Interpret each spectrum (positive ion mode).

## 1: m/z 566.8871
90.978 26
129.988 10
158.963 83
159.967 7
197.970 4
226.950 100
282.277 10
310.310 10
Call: Reads as inorganic or metal-containing ion. Retention time: 10.8 min.

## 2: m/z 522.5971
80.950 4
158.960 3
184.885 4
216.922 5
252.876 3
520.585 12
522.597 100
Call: The ion is C36H76N+. Retention time: 10.8 min.

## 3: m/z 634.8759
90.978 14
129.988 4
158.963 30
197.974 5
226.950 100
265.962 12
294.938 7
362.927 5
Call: Reads as inorganic or metal-containing ion. Retention time: 10.8 min.

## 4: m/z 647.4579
90.976 7
129.990 5
147.117 9 C11H15+
158.963 8
226.952 7
291.113 9 C16H20O3P+
347.176 22 C20H28O3P+
348.172 5
441.289 18
442.294 7
645.452 5
647.457 100
Call: Likely formula C42H63O3P ([M+H]+, ion C42H64O3P+). Class: Benzene and substituted derivatives. Retention time: 10.8 min.
Structure candidates for C42H63O3P [M+H]+, most likely first: Irgafos 168, CC(C)(C)c1ccc(OP(Oc2ccc(C(C)(C)C)cc2C(C)(C)C)Oc2ccc(C(C)(C)C)cc2C(C)(C)C)c(C(C)(C)C)c1, p=0.11; tris(3,5-ditert-butylphenyl) phosphite, CC(C)(C)c1cc(OP(Oc2cc(C(C)(C)C)cc(C(C)(C)C)c2)Oc2cc(C(C)(C)C)cc(C(C)(C)C)c2)cc(C(C)(C)C)c1, p=0.05; none of these, p=0.84

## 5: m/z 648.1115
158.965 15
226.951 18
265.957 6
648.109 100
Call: Reads as inorganic or metal-containing ion. This scan alone may not settle the call. Retention time: 10.9 min.

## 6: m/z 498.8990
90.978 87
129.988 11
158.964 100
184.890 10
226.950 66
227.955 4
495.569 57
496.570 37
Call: Reads as inorganic or metal-containing ion. Retention time: 11.2 min.

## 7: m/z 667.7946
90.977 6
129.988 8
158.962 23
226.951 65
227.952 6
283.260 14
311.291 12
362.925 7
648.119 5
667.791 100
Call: Reads as inorganic or metal-containing ion. Retention time: 11.3 min.

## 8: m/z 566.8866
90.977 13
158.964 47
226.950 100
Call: Reads as inorganic or metal-containing ion. Retention time: 11.3 min.

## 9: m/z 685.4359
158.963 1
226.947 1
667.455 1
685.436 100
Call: The ion is C42H63NaO4P+. This ion alone may not settle the call. Retention time: 11.3 min.

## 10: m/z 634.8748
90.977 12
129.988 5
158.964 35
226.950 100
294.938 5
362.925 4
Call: Reads as inorganic or metal-containing ion. Retention time: 11.4 min.

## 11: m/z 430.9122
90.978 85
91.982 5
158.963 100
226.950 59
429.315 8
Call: Reads as inorganic or metal-containing ion. Retention time: 11.5 min.

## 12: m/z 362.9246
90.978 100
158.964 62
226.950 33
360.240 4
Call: Reads as inorganic or metal-containing ion. Retention time: 11.5 min.

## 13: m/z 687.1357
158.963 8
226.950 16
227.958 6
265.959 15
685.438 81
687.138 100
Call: Reads as inorganic or metal-containing ion. This scan alone may not settle the call. Retention time: 11.6 min.

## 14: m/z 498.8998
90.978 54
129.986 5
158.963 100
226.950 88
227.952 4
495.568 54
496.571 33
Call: Reads as inorganic or metal-containing ion. Retention time: 11.8 min.

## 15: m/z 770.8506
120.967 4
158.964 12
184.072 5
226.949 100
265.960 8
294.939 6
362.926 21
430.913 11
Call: Probably not a sample metabolite as such: salt cluster ion, C11H7O18F6Na10+. This scan alone may not settle the call. Retention time: 11.8 min.

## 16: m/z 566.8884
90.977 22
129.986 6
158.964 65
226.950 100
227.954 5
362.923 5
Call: Reads as inorganic or metal-containing ion. Retention time: 11.8 min.

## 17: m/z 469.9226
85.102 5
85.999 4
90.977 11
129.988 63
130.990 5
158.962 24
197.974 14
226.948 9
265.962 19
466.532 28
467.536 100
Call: Reads as inorganic or metal-containing ion. Retention time: 11.8 min.

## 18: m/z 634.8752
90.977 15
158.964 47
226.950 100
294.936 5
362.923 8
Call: Reads as inorganic or metal-containing ion. Retention time: 11.9 min.

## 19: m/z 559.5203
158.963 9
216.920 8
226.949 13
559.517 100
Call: Reads as inorganic or metal-containing ion. Retention time: 11.9 min.

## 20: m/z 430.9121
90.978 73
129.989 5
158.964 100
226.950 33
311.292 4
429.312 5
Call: Reads as inorganic or metal-containing ion. Retention time: 12.0 min.

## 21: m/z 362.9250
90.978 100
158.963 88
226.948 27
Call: Reads as inorganic or metal-containing ion. Retention time: 12.0 min.

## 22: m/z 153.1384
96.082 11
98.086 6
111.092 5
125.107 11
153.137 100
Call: The ion is C9H17N2+. This scan alone may not settle the call. Retention time: 12.1 min.

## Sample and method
Source: Mus musculus
Acquired on: impact
Study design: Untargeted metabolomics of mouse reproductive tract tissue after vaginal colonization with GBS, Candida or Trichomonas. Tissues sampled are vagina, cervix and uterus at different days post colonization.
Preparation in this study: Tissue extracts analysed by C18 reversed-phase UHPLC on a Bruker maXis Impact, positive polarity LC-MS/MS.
Run details: material: cervix; method: C18 RP-UHPLC positive maXis Impact; treatment: GBS colonization
